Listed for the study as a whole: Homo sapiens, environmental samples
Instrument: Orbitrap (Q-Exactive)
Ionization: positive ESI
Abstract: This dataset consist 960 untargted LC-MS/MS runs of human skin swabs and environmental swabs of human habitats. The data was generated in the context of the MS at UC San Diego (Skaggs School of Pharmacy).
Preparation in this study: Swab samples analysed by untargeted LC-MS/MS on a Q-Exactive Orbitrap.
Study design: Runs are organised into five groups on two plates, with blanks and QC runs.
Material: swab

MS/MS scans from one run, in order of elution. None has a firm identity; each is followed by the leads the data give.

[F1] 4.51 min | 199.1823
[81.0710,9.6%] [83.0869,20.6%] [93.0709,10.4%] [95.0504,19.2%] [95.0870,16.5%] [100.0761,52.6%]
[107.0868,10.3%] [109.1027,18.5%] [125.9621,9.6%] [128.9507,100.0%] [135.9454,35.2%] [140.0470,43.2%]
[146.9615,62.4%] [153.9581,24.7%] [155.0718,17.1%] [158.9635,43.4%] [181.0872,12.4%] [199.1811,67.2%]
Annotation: Low-mass fragments fit 100.0761 C5H10NO+.

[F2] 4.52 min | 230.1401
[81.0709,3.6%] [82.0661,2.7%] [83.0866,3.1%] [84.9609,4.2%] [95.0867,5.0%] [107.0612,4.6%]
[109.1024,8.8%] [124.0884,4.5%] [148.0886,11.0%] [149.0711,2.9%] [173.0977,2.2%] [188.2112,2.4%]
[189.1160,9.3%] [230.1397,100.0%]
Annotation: Ion formula C12H16N5+; adduct and structure open. A better scan would help confirm this.

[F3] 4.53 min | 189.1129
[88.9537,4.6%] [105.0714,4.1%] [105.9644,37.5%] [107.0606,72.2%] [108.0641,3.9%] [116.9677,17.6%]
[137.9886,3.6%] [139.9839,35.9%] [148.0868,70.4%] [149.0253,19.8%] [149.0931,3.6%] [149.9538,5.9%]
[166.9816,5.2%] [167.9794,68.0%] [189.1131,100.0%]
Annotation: Ion formula probably C10H13N4+. The call may need more than this one scan.

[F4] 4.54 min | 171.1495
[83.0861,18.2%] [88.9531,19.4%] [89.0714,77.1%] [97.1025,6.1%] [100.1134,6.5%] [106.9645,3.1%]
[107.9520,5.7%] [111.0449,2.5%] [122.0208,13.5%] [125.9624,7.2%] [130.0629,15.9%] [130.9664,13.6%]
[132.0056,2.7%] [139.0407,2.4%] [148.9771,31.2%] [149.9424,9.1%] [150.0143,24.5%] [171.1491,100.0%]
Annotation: Ion formula C9H19N2O+; adduct and structure open. A better scan would help confirm this.

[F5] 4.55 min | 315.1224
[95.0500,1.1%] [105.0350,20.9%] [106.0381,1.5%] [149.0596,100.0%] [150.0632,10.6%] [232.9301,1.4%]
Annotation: [M+H]+ of C18H18O5; probably Diethylene glycol dibenzoate, O=C(OCCOCCOC(=O)c1ccccc1)c1ccccc1 or a near isomer.
Possible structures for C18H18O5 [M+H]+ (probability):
Diethylene glycol dibenzoate, O=C(OCCOCCOC(=O)c1ccccc1)c1ccccc1, p=0.42
other, p=0.58
Fragment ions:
149.0596 = C9H9O2+

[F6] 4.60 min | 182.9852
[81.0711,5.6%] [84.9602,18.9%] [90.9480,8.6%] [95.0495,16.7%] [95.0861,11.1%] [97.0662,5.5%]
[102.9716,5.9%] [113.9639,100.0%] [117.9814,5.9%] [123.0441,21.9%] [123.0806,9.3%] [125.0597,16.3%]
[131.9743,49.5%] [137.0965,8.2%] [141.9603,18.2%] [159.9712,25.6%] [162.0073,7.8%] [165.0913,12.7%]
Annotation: Reads as iron adduct ion (FeC5H7N2O2+).

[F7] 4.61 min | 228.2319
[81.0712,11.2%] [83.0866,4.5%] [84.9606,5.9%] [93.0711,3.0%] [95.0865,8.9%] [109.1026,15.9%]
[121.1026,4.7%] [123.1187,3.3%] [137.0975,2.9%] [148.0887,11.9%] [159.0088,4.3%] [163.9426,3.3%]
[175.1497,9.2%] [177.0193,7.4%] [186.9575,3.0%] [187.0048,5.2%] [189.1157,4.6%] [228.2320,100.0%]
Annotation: Ion formula probably C14H30NO+.

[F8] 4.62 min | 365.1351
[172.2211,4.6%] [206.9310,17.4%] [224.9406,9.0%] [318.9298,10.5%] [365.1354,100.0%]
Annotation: Ion formula C20H22NaO5+; adduct and structure open. This ion alone may not settle the call.

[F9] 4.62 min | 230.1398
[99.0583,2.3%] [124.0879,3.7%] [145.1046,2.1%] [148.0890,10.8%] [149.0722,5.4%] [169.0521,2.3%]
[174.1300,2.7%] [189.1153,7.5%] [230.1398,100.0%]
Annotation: Ion formula C12H16N5+; adduct and structure open. A better scan would help confirm this.

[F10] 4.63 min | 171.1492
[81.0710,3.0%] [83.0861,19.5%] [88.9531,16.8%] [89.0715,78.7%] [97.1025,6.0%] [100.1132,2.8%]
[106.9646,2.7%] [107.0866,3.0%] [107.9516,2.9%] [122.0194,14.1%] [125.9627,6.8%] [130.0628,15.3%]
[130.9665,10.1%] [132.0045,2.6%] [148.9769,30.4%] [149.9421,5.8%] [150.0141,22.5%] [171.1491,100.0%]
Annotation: Likely formula C9H18N2O ([M+H]+, ion C9H19N2O+).

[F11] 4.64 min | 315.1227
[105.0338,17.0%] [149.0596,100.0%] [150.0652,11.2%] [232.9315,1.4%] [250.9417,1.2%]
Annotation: [M+H]+ of C18H18O5; probably Diethylene glycol dibenzoate, O=C(OCCOCCOC(=O)c1ccccc1)c1ccccc1 or a near isomer.
Possible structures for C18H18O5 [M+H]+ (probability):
Diethylene glycol dibenzoate, O=C(OCCOCCOC(=O)c1ccccc1)c1ccccc1, p=0.42
other, p=0.58
Fragment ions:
105.0338 = C7H5O+
149.0596 = C9H9O2+

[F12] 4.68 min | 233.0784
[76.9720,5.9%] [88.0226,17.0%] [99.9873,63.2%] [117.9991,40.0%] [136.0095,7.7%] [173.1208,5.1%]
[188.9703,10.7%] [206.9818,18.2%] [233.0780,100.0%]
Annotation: Ion formula C11H14NaO4+; adduct and structure open. This ion alone may not settle the call. Some main peaks are unassigned, so the spectrum may be mixed.

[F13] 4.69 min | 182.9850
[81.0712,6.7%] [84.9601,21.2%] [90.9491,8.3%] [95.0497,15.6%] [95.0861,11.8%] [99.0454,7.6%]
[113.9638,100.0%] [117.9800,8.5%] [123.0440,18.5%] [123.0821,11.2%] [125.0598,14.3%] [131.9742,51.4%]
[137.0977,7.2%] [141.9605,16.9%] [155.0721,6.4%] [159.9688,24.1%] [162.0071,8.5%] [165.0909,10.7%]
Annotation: Reads as inorganic or metal-containing ion.

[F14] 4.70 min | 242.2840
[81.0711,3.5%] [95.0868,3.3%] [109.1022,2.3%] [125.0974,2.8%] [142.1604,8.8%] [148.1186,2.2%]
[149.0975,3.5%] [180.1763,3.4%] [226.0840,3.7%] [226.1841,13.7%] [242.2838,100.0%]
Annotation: Ion formula C16H36N+; adduct and structure open. A better scan would help confirm this.

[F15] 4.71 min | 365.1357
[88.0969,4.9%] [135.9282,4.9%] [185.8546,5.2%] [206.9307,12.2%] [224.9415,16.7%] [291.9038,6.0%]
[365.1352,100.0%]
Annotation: Ion formula probably C20H22NaO5+. This ion alone may not settle the call.

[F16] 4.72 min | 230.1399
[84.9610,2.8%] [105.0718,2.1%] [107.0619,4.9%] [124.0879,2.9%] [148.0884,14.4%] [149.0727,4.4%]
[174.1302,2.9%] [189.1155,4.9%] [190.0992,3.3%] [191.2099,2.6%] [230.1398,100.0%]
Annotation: Ion formula C12H16N5+; adduct and structure open. A better scan would help confirm this.

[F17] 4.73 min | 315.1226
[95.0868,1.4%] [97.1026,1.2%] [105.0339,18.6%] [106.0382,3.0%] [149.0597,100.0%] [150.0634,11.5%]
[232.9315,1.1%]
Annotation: [M+H]+ of C18H18O5; probably Diethylene glycol dibenzoate, O=C(OCCOCCOC(=O)c1ccccc1)c1ccccc1 or a near isomer.
Possible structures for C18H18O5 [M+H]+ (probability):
Diethylene glycol dibenzoate, O=C(OCCOCCOC(=O)c1ccccc1)c1ccccc1, p=0.42
other, p=0.58
Fragment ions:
105.0339 = C7H5O+
149.0597 = C9H9O2+

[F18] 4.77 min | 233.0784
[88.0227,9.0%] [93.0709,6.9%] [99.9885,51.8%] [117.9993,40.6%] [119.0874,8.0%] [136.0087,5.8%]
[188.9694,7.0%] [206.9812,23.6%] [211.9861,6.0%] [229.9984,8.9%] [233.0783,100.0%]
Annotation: Ion formula C11H14NaO4+; adduct and structure open. This ion alone may not settle the call. Some main peaks are unassigned, so the spectrum may be mixed.

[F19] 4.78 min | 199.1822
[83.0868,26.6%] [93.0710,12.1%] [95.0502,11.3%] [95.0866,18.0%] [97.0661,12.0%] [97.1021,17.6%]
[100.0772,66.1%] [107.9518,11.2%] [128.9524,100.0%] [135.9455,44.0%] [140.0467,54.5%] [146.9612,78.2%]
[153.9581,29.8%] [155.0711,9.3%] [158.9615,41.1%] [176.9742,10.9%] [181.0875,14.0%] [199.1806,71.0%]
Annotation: Low-mass fragments fit 97.1021 C7H13+.

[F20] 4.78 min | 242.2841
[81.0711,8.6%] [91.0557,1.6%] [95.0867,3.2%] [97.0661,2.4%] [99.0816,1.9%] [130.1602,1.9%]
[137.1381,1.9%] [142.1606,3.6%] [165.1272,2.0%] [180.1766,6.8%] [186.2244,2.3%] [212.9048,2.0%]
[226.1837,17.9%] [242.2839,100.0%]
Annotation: Ion formula probably C16H36N+. A better scan would help confirm this.

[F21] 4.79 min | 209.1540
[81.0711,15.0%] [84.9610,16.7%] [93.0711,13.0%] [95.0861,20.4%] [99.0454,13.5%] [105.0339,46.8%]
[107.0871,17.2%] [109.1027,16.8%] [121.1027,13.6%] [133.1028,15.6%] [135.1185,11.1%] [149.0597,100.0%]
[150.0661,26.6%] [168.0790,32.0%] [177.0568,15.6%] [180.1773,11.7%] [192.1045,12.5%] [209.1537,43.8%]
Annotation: Ion formula probably C13H21O2+. A better scan would help confirm this. Some main peaks are unassigned, so the spectrum may be mixed.

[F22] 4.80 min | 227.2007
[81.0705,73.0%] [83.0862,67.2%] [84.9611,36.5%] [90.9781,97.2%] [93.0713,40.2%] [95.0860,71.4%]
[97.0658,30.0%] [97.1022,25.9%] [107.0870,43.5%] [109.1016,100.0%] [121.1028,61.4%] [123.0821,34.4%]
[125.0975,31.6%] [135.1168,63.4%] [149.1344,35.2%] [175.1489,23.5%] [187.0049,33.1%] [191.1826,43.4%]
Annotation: Likely formula C14H26O2 ([M+H]+, ion C14H27O2+).

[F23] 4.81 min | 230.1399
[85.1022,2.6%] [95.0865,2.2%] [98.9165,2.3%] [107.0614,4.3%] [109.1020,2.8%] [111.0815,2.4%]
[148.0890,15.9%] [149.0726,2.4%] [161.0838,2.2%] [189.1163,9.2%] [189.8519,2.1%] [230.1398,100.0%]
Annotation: Ion formula C12H16N5+; adduct and structure open. A better scan would help confirm this.

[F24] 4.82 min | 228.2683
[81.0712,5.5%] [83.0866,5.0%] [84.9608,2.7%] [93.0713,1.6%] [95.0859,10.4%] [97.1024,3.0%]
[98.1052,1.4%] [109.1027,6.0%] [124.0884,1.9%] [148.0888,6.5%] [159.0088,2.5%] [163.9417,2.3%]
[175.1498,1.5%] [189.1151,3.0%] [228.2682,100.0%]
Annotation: Ion formula probably C15H34N+. A better scan would help confirm this.

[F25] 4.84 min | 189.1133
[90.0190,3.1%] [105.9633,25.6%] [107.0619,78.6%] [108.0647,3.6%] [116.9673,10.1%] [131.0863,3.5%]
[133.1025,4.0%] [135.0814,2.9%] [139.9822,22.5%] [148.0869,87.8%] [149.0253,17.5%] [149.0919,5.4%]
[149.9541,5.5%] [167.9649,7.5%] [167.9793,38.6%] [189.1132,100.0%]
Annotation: Ion formula probably C10H13N4+. The call may need more than this one scan.
